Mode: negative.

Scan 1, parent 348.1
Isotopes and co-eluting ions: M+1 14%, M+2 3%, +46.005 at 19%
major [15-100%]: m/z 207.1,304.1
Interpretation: [M-H]- of C16H19N3O4S; a weak lead is Ampicillin, CC1(C)SC2C(NC(=O)C(N)c3ccccc3)C(=O)N2C1C(=O)O or something close to it. A better scan would help confirm this. RT 485 s. Energy setting: 35.
Candidates for C16H19N3O4S [M-H]-, with the chance of each: Ampicillin, CC1(C)SC2C(NC(=O)C(N)c3ccccc3)C(=O)N2C1C(=O)O 56%; CC1(C)SC2CN(NC(=O)Cc3ccccc3)C(=O)N2C1C(=O)O 6%; Penicillin T, CC1(C)SC2C(NC(=O)Cc3ccc(N)cc3)C(=O)N2C1C(=O)O 6%; cephradine, CC1=C(C(=O)O)N2C(=O)C(NC(=O)C(N)C3=CCC=CC3)C2SC1 4%; something else 28%

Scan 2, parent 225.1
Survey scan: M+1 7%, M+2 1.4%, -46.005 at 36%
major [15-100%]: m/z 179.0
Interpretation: Best ion formula, uncertain: C7H13O8-. This ion alone may not settle the call. RT 482 s. Energy setting: 35.

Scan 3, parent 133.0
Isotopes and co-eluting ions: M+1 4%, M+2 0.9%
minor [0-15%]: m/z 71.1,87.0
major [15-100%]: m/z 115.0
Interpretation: Ion formula C4H5O5-; adduct and structure open. A better scan would help confirm this. RT 464 s. Energy setting: 35.

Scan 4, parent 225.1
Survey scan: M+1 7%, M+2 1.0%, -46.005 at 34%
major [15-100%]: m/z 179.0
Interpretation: Best ion formula, uncertain: C7H13O8-. This ion alone may not settle the call. RT 474 s. Energy setting: 35.

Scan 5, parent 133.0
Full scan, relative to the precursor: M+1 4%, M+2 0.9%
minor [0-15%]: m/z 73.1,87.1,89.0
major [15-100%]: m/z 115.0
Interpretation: Best ion formula, uncertain: C4H5O5-. A better scan would help confirm this. RT 467 s. Energy setting: 35.

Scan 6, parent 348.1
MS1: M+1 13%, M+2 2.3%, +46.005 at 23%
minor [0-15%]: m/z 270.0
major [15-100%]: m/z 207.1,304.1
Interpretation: Best ion formula, uncertain: C16H18N3O4S-. A better scan would help confirm this. RT 480 s. Energy setting: 35.

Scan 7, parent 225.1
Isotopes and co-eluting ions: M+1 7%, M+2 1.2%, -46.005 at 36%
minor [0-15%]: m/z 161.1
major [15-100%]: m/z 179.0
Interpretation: Best ion formula, uncertain: C7H13O8-. This ion alone may not settle the call. RT 477 s. Energy setting: 35.

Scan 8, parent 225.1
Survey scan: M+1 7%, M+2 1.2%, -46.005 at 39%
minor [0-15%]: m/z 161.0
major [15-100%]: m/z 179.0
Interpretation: Best ion formula, uncertain: C7H13O8-. This ion alone may not settle the call. RT 462 s. Energy setting: 35.

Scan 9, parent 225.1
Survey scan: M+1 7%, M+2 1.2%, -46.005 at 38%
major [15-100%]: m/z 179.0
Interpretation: Ion formula C7H13O8-; adduct and structure open. This ion alone may not settle the call. RT 481 s. Energy setting: 35.

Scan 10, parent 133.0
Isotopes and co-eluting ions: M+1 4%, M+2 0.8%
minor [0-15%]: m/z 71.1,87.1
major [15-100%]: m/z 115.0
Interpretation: Best ion formula, uncertain: C4H5O5-. RT 476 s. Energy setting: 35.

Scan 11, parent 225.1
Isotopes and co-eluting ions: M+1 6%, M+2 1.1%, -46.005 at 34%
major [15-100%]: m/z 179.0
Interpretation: Ion formula C7H13O8-; adduct and structure open. This ion alone may not settle the call. RT 479 s. Energy setting: 35.

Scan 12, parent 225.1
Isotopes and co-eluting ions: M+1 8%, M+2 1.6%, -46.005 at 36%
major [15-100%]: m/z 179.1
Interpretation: Best ion formula, uncertain: C7H13O8-. This ion alone may not settle the call. RT 460 s. Energy setting: 35.

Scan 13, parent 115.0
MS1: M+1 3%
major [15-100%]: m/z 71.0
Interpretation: Best ion formula, uncertain: C4H3O4-. This ion alone may not settle the call. RT 458 s. Energy setting: 35.

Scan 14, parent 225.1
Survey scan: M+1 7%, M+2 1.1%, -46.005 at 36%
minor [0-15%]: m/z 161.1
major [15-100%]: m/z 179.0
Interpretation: Best ion formula, uncertain: C7H13O8-. This ion alone may not settle the call. RT 465 s. Energy setting: 35.

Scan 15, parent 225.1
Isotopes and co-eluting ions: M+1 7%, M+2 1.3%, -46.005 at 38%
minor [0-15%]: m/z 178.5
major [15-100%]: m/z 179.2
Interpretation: Best ion formula, uncertain: C7H13O8-. This ion alone may not settle the call. RT 469 s. Energy setting: 35.

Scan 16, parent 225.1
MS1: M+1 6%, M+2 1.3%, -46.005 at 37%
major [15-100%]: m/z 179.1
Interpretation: Best ion formula, uncertain: C7H13O8-. This ion alone may not settle the call. RT 476 s. Energy setting: 35.

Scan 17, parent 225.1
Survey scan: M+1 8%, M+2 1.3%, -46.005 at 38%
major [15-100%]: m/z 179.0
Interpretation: Ion formula C7H13O8-; adduct and structure open. This ion alone may not settle the call. RT 471 s. Energy setting: 35.

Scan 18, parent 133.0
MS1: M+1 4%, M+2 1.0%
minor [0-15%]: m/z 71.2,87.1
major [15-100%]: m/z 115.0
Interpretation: Best ion formula, uncertain: C4H5O5-. A better scan would help confirm this. RT 484 s. Energy setting: 35.

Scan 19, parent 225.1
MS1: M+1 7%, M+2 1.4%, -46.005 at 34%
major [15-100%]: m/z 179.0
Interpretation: Best ion formula, uncertain: C7H13O8-. This ion alone may not settle the call. RT 467 s. Energy setting: 35.

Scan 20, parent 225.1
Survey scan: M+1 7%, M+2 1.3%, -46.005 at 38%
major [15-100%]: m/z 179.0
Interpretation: Best ion formula, uncertain: C7H13O8-. This ion alone may not settle the call. RT 464 s. Energy setting: 35.

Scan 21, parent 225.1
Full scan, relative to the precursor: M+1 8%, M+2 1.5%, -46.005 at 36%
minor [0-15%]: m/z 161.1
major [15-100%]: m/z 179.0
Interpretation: Best ion formula, uncertain: C7H13O8-. This ion alone may not settle the call. RT 472 s. Energy setting: 35.

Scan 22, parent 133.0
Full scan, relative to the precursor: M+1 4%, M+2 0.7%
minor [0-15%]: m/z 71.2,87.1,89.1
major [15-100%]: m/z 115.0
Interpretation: Ion formula C4H5O5-; adduct and structure open. A better scan would help confirm this. RT 462 s. Energy setting: 35.

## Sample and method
Listed for the study as a whole: Jatropha curcas, blank sample
MS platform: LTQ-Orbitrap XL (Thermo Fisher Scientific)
This injection: dev stage: stage 2; isolate: KDRI2022_SE15_JC0002; tissue: fruit; organism: Jatropha curcas
Study: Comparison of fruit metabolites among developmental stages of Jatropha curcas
